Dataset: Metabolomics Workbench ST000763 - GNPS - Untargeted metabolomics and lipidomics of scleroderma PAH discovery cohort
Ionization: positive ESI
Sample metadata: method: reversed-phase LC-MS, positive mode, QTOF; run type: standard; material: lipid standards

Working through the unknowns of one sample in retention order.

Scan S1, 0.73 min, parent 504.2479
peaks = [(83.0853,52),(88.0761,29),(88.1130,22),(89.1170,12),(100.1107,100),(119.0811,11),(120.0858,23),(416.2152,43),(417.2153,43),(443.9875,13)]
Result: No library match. No confident formula. Fragments with one fitting formula: 119.0811 C4H11N2O2+, 88.1130 C5H14N+, 88.0761 C4H10NO+, 83.0853 C6H11+.

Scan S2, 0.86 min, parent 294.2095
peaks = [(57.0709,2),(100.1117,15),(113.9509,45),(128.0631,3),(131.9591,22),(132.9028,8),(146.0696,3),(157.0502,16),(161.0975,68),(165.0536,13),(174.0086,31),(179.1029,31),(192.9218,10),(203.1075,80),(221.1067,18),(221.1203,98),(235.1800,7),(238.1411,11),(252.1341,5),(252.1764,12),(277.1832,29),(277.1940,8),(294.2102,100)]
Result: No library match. No confident formula. Precursor loses NH3 to 277.1832. Fragments with one fitting formula: 100.1117 C6H14N+.

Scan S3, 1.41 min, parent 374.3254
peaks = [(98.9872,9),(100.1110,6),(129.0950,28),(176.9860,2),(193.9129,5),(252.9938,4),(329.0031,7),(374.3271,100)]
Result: Ion formula probably C21H44NO4+. A better scan would help confirm this.
